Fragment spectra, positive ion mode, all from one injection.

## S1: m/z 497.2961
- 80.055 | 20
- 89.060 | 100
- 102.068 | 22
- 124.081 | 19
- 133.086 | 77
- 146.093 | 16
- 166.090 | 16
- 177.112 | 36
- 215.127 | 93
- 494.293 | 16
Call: Likely formula C23H44O11 ([M+H]+, ion C23H45O11+). This scan alone may not settle the call. Elutes at 2.9 min.
Annotated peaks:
  89.060 C4H9O2+
  133.086 C6H13O3+
  177.112 C8H17O4+
  215.127 C11H19O4+

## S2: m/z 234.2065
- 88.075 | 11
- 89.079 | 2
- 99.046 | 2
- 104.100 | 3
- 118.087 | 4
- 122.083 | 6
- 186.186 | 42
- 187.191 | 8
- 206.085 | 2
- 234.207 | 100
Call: Likely formula C12H27NO3 ([M+H]+, ion C12H28NO3+). This scan alone may not settle the call. Elutes at 2.9 min.
Annotated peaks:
  186.186 C11H24NO+ loss of CH4O2
  234.207 precursor

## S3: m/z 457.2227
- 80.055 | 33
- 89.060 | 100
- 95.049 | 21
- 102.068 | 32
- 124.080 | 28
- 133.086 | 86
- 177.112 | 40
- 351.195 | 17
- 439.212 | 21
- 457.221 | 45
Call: Tentative composition C26H33O7+. Elutes at 3.0 min.
Annotated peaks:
  95.049 C6H7O+
  351.195 C23H27O3+
  439.212 C26H31O6+ loss of H2O
  457.221 precursor

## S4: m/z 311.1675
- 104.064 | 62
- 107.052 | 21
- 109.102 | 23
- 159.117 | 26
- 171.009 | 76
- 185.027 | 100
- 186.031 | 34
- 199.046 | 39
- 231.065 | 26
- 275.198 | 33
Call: By mass alone: 159.117 C12H15+. No confident formula. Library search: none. Elutes at 3.1 min.

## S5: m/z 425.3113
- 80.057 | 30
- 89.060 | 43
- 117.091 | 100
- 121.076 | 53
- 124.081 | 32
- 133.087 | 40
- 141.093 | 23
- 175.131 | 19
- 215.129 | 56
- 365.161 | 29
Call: Tentative composition C21H45O8+. This scan alone may not settle the call. Some main peaks are unassigned, so the spectrum may be mixed. Elutes at 3.1 min.

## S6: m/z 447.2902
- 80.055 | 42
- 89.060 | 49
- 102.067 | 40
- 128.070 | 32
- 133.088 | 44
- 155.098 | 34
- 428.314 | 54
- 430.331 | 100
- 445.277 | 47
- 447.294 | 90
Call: By mass alone: 128.070 C6H10NO2+, 89.060 C4H9O2+. Possible markers: 89.060 (polyethylene glycol unit). No confident formula. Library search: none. Elutes at 3.1 min.

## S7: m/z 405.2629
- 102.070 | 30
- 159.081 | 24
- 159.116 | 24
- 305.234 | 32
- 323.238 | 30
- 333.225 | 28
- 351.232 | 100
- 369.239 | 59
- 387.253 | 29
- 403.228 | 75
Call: Likely formula C24H36O5 ([M+H]+, ion C24H37O5+). Elutes at 3.1 min.

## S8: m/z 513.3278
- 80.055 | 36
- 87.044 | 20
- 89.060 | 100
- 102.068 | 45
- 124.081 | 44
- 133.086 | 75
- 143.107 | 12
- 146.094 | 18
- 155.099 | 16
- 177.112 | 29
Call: Tentative composition C24H49O11+. Elutes at 3.2 min.
Annotated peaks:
  87.044 C4H7O2+
  89.060 C4H9O2+
  133.086 C6H13O3+
  143.107 C8H15O2+
  177.112 C8H17O4+

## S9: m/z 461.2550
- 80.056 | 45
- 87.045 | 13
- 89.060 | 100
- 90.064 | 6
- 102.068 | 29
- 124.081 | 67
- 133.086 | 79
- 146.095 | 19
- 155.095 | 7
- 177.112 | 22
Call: Tentative composition C26H37O7+. This scan alone may not settle the call. Elutes at 3.2 min.
Annotated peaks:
  87.045 C4H7O2+

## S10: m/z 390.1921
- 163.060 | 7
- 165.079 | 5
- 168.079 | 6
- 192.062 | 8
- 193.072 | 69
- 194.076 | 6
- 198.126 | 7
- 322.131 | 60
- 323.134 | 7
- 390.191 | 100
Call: [M+H]+ of C22H23N5O2; a weak lead is Roquefortine C, C=CC(C)(C)C12CC3C(O)=NC(=Cc4cnc[nH]4)C(=O)N3C1Nc1ccccc12 or something close to it. This scan alone may not settle the call. Elutes at 3.3 min.
Possible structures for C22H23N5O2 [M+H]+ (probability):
  Roquefortine C, C=CC(C)(C)C12CC3C(O)=NC(=Cc4cnc[nH]4)C(=O)N3C1Nc1ccccc12 (0.38)
  C=CC(C)(C)C12CC3C(=O)NC(=CC4C=NC=N4)C(=O)N3C1Nc1ccccc12 (0.03)
  something else (0.59)
Annotated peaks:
  193.072 C8H9N4O2+
  322.131 C17H16N5O2+ loss of C5H8
  390.191 precursor

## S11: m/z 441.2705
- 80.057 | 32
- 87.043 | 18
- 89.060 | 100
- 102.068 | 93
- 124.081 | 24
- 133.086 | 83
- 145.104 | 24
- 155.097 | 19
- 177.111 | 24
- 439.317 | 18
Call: By mass alone: 133.086 C6H13O3+, 89.060 C4H9O2+. Possible markers: 133.086 (polyethylene glycol unit), 89.060 (polyethylene glycol unit). No confident formula. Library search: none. Elutes at 3.3 min.

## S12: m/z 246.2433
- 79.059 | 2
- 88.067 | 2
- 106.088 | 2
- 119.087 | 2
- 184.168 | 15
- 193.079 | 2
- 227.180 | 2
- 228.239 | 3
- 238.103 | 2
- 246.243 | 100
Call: Tentative composition C14H32NO2+. This scan alone may not settle the call. Elutes at 3.4 min.

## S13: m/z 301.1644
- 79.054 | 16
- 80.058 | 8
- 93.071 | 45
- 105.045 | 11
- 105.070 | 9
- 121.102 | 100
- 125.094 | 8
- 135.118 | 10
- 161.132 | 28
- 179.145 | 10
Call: Tentative composition C15H25O6+. This scan alone may not settle the call. Elutes at 3.4 min.
Annotated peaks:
  79.054 C6H7+
  105.070 C8H9+
  121.102 C9H13+
  161.132 C12H17+

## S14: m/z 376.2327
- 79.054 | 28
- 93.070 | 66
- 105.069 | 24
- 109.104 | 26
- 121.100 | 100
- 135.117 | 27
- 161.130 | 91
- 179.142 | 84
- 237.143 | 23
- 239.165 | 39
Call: Tentative composition C18H34NO7+. This scan alone may not settle the call. Elutes at 3.4 min.

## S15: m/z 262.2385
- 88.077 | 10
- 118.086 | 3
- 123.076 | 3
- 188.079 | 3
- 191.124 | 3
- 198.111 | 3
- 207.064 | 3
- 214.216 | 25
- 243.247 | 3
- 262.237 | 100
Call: The ion is C14H32NO3+. This scan alone may not settle the call. Elutes at 3.5 min.
Annotated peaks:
  88.077 C4H10NO+
  118.086 C5H12NO2+
  214.216 C13H28NO+ loss of CH4O2
  262.237 precursor

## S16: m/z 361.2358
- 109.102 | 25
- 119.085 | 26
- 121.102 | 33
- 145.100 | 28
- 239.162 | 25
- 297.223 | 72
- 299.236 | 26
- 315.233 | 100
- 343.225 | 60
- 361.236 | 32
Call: Tentative composition C22H33O4+. This scan alone may not settle the call. Elutes at 3.5 min.

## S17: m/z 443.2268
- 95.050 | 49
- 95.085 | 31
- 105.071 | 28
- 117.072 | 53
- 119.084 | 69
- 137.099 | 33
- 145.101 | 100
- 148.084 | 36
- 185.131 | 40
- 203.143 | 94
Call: Tentative composition C22H35O9+. Some main peaks are unassigned, so the spectrum may be mixed. Elutes at 3.5 min.

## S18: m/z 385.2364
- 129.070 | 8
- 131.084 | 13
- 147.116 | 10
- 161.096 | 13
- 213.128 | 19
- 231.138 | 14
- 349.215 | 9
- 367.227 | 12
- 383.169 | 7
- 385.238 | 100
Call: The ion is C24H33O4+. This scan alone may not settle the call. Elutes at 3.5 min.

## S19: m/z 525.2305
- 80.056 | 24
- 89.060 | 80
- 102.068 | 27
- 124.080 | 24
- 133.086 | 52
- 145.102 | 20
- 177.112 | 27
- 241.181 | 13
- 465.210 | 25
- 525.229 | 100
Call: Tentative composition C24H38NaO11+. This scan alone may not settle the call. Elutes at 3.5 min.
Annotated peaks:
  89.060 C4H9O2+
  133.086 C6H13O3+
  145.102 C11H13+
  177.112 C8H17O4+
  241.181 C14H25O3+
  465.210 C22H34NaO9+ loss of C2H4O2
  525.229 precursor

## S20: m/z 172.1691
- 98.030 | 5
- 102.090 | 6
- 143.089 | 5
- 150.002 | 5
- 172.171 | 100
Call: Tentative composition C10H22NO+. This scan alone may not settle the call. Elutes at 3.5 min.

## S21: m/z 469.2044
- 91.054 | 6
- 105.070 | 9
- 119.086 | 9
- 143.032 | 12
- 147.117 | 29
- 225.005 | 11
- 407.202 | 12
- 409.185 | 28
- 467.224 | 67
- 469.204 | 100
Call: The ion is C21H34NaO10+. This scan alone may not settle the call. Elutes at 3.6 min.

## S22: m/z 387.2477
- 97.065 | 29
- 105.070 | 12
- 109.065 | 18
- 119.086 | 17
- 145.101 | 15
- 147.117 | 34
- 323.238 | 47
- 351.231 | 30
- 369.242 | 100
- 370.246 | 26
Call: By mass alone: 147.117 C11H15+, 145.101 C11H13+, 119.086 C9H11+, 109.065 C7H9O+, 105.070 C8H9+, 97.065 C6H9O+. No confident formula. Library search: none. Elutes at 3.6 min.

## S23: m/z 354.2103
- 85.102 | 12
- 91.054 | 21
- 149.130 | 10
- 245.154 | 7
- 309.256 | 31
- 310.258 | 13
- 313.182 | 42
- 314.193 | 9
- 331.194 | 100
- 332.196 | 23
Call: By mass alone: 91.054 C7H7+. Possible markers: 91.054 (benzyl or tropylium). No confident formula. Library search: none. Elutes at 3.8 min.

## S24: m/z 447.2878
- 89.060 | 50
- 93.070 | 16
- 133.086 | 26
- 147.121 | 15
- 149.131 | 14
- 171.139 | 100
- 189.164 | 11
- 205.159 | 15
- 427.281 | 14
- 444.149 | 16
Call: Losses from the precursor: HF to 427.281. By mass alone: 171.139 C10H19O2+, 133.086 C6H13O3+, 93.070 C7H9+. Possible markers: 133.086 (polyethylene glycol unit). No confident formula. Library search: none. Elutes at 3.8 min.

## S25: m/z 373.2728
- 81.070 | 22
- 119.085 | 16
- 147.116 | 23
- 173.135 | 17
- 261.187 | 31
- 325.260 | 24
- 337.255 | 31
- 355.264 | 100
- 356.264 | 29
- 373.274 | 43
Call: Tentative composition C24H37O3+. Elutes at 3.9 min.
Annotated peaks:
  81.070 C6H9+
  119.085 C9H11+
  147.116 C11H15+
  355.264 C24H35O2+ loss of H2O
  373.274 precursor

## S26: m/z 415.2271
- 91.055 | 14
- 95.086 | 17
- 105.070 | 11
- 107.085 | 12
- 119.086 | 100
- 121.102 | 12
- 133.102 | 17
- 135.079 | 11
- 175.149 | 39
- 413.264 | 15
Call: By mass alone: 133.102 C10H13+, 119.086 C9H11+, 105.070 C8H9+, 95.086 C7H11+, 91.055 C7H7+. No confident formula. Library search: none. Elutes at 4.0 min.

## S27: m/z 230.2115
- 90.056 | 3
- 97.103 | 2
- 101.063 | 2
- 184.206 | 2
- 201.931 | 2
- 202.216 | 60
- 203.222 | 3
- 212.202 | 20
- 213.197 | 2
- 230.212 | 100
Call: Likely formula C13H27NO2 ([M+H]+, ion C13H28NO2+). This scan alone may not settle the call. Elutes at 4.0 min.
Annotated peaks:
  202.216 C12H28NO+ loss of CO
  230.212 precursor

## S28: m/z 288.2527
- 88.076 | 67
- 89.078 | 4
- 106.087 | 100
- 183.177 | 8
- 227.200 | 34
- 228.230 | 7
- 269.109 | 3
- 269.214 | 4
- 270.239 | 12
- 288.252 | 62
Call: Likely Lauryl diethanolamide, CCCCCCCCCCCC(=O)N(CCO)CCO or a close isomer (C16H33NO3, [M+H]+). This scan alone may not settle the call. Elutes at 4.0 min.
Possible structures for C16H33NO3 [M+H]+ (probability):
  Lauryl diethanolamide, CCCCCCCCCCCC(=O)N(CCO)CCO (0.45)
  something else (0.55)
Annotated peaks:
  88.076 C4H10NO+
  106.087 C4H12NO2+
  227.200 C14H27O2+ loss of C2H7NO
  288.252 precursor

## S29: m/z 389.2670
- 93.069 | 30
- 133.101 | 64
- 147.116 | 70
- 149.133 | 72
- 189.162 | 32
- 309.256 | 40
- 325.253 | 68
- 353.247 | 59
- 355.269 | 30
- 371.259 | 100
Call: Tentative composition C24H37O4+. This scan alone may not settle the call. Elutes at 4.0 min.
Possible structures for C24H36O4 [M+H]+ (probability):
  3,12-Diketocholanic acid, CC(CCC(=O)O)C1CCC2C3CCC4CC(=O)CCC4(C)C3CC(=O)C12C (0.15)
  9(11),(5beta)-Cholenic acid-3alpha-ol-12-one, CC(CCC(=O)O)C1CCC2C3CCC4CC(O)CCC4(C)C3=CC(=O)C12C (0.05)
  3alpha-Hydroxy-12-oxo-5beta-chol-7-en-24-oic Acid, CC(CCC(=O)O)C1CCC2C3=CCC4CC(O)CCC4(C)C3CC(=O)C21C (0.03)
  something else (0.77)
Annotated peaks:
  93.069 C7H9+
  133.101 C10H13+
  147.116 C11H15+
  149.133 C11H17+
  325.253 C23H33O+ loss of CH2O2 + H2O
  353.247 C24H33O2+ loss of 2 H2O
  371.259 C24H35O3+ loss of H2O

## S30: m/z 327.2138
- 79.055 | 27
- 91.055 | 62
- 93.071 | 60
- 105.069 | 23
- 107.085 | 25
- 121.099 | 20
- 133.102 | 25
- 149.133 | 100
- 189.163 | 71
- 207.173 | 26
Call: Tentatively 2-[2-(2-hydroxyethoxy)ethoxy]ethyl decanoate, CCCCCCCCCC(=O)OCCOCCOCCO (C16H32O5, [M+Na]+). Likely class: Fatty Acyls. This ion alone may not settle the call. Elutes at 4.0 min.
Annotated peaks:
  79.055 C6H7+
  91.055 C7H7+
  93.071 C7H9+
  107.085 C8H11+
  133.102 C10H13+
  149.133 C11H17+
  189.163 C14H21+

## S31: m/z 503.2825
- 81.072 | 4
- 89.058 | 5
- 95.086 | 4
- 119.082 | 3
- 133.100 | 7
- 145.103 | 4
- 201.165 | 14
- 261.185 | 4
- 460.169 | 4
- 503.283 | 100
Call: Tentative composition C23H44NaO10+. Elutes at 4.1 min.

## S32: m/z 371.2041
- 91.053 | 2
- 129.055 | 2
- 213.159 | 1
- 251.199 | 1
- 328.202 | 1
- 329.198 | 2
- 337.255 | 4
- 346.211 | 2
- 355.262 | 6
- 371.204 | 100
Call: Tentative composition C17H32NaO7+. This ion alone may not settle the call. Elutes at 4.1 min.

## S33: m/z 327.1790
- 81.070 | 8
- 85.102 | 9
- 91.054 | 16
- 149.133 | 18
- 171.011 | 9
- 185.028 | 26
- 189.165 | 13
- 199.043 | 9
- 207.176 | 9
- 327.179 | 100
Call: By mass alone: 91.054 C7H7+, 81.070 C6H9+. Possible markers: 91.054 (benzyl or tropylium). No confident formula. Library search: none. Elutes at 4.2 min.

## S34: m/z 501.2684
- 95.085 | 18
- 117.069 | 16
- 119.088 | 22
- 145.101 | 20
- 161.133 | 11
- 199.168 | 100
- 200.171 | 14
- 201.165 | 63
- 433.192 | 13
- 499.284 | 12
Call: Tentative composition C25H41O10+. This scan alone may not settle the call. Elutes at 4.3 min.

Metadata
Sample origin: Homo sapiens
Acquired on: maXis
Study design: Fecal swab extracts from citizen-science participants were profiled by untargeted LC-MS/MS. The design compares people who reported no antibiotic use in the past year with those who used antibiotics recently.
Material: feces (swab extract)
Method: RP C18 LC-MS/MS positive, maXis qTOF
Extract: 90% ethanol
Project: AMG 500 antibiotics 09222016
MassIVE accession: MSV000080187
